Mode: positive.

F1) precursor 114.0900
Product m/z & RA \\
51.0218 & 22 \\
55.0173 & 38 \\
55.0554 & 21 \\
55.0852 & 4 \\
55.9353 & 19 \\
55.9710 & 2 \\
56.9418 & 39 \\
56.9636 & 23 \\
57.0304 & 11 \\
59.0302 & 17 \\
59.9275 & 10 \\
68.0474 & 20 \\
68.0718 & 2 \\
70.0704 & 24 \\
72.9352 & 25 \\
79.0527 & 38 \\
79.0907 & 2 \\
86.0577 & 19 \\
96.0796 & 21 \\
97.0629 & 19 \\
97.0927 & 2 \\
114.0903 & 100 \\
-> Ion formula probably C6H12NO+. RT = 1198 s

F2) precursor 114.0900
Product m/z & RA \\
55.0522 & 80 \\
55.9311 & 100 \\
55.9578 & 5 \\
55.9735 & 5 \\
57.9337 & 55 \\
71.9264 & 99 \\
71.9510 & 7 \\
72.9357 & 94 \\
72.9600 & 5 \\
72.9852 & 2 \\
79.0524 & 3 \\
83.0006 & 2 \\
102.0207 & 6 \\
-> Likely inorganic or metal-containing ion. (p = 0.80). RT = 1198 s

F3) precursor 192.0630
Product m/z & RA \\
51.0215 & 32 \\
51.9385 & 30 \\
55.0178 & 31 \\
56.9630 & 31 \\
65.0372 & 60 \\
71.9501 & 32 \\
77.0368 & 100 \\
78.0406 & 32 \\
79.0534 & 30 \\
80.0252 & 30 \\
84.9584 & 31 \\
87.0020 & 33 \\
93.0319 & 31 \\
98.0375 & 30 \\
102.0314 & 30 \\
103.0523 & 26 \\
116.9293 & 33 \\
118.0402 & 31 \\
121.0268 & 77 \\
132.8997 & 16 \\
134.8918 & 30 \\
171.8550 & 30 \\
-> Ion formula probably C10H10NO3+. A better scan would help confirm this. Much of the strong signal is not assigned to this ion. RT = 1202 s

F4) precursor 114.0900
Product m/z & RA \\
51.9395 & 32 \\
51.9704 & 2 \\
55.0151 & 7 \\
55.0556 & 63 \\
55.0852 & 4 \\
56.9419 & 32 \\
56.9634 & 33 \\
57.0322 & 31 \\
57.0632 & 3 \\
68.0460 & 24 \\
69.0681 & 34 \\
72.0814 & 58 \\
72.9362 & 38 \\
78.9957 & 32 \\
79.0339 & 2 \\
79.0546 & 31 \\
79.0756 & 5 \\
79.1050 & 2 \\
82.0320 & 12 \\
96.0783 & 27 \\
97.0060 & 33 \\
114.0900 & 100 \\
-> Ion formula probably C6H12NO+. RT = 1204 s

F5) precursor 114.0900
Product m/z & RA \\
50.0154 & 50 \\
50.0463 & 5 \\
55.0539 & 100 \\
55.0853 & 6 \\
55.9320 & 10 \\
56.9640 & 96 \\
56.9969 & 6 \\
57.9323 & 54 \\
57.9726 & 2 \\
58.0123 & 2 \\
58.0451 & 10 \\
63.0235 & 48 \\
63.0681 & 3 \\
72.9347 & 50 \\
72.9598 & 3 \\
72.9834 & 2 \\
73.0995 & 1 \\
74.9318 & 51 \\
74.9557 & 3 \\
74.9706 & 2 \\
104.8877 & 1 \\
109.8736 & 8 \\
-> The ion is C6H12NO+. A better scan would help confirm this. Much of the strong signal is not assigned to this ion. RT = 1205 s

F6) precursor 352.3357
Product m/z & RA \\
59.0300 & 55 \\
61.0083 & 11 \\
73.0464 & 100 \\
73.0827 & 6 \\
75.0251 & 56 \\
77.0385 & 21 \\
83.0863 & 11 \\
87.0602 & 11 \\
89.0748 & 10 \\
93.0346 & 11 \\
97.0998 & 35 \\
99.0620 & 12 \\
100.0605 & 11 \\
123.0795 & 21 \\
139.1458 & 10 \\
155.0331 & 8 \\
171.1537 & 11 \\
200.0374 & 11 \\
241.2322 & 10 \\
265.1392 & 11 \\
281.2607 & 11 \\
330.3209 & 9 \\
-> By mass alone: 97.0998 C7H13+, 77.0385 C6H5+. Formula: undetermined. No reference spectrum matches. RT = 1205 s

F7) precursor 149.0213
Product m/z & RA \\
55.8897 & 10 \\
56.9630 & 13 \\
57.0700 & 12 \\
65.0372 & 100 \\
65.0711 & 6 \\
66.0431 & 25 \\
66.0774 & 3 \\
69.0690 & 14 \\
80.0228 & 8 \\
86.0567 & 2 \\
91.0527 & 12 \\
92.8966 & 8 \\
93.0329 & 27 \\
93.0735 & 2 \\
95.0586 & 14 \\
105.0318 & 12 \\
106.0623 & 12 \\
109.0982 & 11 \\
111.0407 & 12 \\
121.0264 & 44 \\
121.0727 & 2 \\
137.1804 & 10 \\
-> Ion formula probably C8H5O3+. (p = 0.71). RT = 1207 s.
Peaks: 121.0264 C7H5O2+ (loss of CO); 105.0318 C7H5O+ (loss of CO2); 93.0329 C6H5O+ (loss of C2O2); 65.0372 C5H5+ (loss of C3O3)

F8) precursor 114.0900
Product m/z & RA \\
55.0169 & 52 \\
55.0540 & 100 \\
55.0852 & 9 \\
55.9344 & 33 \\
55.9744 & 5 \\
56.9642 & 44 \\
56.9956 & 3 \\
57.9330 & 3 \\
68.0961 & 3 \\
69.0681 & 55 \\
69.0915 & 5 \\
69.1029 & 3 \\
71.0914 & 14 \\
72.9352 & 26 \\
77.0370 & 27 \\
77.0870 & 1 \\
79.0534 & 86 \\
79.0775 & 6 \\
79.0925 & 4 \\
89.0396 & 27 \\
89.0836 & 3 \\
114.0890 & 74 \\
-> The ion is C6H12NO+. A better scan would help confirm this. (p = 0.96). RT = 1210 s.
Peaks: 79.0534 C6H7+ (loss of H2O + NH3); 55.0540 C4H7+ (loss of C2H5NO); 55.0169 C3H3O+ (loss of C3H9N)

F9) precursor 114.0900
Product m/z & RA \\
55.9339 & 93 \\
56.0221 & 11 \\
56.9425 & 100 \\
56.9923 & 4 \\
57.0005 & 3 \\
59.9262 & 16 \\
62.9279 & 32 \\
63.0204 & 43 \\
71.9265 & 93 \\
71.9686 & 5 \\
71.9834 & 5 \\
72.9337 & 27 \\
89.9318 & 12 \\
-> Likely inorganic or metal-containing ion. (p = 0.80). RT = 1211 s

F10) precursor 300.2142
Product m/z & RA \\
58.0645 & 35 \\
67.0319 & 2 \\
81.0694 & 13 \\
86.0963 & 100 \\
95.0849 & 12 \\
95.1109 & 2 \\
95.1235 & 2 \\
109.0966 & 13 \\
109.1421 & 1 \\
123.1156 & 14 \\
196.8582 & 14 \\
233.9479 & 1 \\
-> C16H30NO4+; most likely C16H29NO4 as [M+H]+. No structure assigned. (p = 0.76). RT = 1214 s.
Peaks: 123.1156 C9H15+; 95.0849 C7H11+; 86.0963 C5H12N+; 81.0694 C6H9+; 58.0645 C3H8N+
Ranked candidates for C16H29NO4 [M+H]+: 31% CCN1C(C)(C)CC(OC(=O)CCC(=O)OC)CC1(C)C; 10% CCN1C(C)(C)CC(OC(=O)CCCC(=O)O)CC1(C)C (in silico); 59% something else

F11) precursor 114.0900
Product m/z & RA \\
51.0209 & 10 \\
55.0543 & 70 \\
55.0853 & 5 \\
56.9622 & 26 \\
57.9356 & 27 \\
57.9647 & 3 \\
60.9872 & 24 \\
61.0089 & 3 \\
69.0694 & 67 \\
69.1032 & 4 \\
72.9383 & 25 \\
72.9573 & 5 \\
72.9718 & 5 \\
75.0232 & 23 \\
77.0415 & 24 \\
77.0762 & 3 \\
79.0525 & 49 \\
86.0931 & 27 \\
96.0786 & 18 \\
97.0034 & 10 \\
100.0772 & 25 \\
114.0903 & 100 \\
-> The ion is C6H12NO+. RT = 1216 s

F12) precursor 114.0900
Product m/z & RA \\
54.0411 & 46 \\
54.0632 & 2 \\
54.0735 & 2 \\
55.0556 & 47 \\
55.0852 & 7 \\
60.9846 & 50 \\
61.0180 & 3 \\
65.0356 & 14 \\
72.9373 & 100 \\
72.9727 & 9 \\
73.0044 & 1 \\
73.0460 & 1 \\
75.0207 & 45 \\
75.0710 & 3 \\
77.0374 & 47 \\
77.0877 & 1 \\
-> The ion is C6H12NO+. A better scan would help confirm this. Much of the strong signal is not assigned to this ion. RT = 1217 s

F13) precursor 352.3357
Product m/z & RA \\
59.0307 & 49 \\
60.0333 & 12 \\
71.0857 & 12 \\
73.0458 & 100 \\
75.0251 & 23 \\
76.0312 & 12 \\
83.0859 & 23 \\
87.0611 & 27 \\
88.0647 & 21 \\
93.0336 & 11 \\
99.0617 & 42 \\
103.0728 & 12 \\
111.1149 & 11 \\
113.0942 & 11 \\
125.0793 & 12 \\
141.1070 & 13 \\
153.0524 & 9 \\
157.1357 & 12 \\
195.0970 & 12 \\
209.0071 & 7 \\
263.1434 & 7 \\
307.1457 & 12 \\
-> By mass alone: 111.1149 C8H15+, 93.0336 C6H5O+, 83.0859 C6H11+, 71.0857 C5H11+. Formula: undetermined. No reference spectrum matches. RT = 1217 s

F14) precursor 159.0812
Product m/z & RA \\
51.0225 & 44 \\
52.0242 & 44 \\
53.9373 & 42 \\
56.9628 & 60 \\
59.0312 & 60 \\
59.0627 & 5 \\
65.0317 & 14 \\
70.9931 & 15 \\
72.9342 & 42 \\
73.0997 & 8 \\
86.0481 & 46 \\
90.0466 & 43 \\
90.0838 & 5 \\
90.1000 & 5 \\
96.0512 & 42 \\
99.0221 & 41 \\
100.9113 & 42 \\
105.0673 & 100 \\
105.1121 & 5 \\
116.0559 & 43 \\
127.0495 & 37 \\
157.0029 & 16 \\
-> By mass alone: 73.0997 C5H13+, 51.0225 C4H3+. Formula: undetermined. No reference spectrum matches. RT = 1221 s

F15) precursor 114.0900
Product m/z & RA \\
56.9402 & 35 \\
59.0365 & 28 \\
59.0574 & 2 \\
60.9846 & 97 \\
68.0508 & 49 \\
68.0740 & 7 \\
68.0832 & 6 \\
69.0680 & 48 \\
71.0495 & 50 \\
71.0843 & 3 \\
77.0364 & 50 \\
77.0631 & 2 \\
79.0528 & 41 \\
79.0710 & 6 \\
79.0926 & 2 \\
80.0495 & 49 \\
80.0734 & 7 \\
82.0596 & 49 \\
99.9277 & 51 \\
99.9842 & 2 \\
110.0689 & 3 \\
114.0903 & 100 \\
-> C6H12NO+; most likely C6H11NO as [M+H]+. No structure assigned. Much of the strong signal is not assigned to this ion. RT = 1223 s

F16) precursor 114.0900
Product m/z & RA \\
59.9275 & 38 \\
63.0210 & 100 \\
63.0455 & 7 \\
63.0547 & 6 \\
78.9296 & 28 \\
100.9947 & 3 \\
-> Ion formula probably C6H12NO+. A better scan would help confirm this. Much of the strong signal is not assigned to this ion. RT = 1223 s

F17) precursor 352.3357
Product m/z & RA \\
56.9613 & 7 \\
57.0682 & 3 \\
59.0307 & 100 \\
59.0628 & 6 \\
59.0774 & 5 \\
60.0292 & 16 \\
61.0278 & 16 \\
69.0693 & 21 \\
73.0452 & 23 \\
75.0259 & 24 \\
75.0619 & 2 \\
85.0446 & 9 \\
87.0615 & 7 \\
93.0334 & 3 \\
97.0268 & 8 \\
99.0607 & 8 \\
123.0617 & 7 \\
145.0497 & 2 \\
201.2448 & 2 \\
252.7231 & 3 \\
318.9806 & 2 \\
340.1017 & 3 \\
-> By mass alone: 69.0693 C5H9+, 61.0278 C2H5O2+. Formula: undetermined. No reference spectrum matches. RT = 1225 s

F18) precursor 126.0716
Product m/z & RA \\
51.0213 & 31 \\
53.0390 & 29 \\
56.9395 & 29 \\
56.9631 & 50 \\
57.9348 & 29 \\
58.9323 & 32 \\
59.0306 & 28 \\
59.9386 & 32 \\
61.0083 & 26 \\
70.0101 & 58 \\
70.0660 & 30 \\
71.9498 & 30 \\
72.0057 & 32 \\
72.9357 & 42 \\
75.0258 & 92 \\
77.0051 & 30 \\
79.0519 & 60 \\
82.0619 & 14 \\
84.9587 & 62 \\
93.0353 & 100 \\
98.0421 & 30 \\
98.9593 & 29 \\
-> Mass differences fit C4H8 to 70.0101. Formula: undetermined. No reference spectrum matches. RT = 1225 s

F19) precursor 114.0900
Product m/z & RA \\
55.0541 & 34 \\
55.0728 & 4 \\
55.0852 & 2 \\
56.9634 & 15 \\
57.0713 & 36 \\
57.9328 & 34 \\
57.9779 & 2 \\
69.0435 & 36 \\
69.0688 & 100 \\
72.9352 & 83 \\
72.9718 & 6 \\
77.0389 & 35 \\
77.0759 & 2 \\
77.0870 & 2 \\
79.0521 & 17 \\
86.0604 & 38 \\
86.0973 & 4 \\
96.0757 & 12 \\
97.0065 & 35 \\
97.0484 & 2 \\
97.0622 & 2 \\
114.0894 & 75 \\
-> Ion formula probably C6H12NO+. RT = 1228 s

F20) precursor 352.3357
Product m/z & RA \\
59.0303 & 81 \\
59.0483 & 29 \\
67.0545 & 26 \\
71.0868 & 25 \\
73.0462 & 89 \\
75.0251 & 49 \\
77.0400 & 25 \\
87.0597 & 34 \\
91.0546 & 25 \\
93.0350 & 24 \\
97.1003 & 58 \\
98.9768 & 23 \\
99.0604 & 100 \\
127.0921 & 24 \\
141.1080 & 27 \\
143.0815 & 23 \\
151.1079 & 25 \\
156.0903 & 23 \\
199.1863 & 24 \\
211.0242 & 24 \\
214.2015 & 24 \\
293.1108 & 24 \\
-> By mass alone: 97.1003 C7H13+, 67.0545 C5H7+, 59.0483 C3H7O+. Formula: undetermined. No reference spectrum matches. RT = 1230 s

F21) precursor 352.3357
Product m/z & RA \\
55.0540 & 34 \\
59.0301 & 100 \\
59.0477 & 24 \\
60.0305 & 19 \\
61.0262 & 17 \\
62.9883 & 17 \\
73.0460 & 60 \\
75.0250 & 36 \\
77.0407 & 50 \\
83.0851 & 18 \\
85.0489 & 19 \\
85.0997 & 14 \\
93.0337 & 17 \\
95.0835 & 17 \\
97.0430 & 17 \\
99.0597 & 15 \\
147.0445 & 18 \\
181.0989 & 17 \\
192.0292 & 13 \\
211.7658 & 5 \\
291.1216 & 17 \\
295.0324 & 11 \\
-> By mass alone: 93.0337 C6H5O+, 85.0997 C6H13+, 83.0851 C6H11+, 59.0477 C3H7O+, 55.0540 C4H7+. Formula: undetermined. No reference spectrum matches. RT = 1231 s

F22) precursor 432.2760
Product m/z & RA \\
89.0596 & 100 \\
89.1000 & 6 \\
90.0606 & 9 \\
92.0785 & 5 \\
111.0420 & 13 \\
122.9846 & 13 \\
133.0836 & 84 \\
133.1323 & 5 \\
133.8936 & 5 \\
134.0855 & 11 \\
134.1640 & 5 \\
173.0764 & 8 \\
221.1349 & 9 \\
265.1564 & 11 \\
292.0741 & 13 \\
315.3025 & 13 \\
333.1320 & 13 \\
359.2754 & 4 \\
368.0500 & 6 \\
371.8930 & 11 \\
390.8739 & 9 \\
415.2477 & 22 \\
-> Ion formula probably C18H42NO10+. Much of the strong signal is not assigned to this ion. RT = 1231 s

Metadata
Acquired on: 6520 Quadrupole Time-of-Flight LC/MS
Sample: run type: blank
Data set: Exometabolome of Brachypodium and rhizosphere Pseudomonas fluorescens with and without Fe
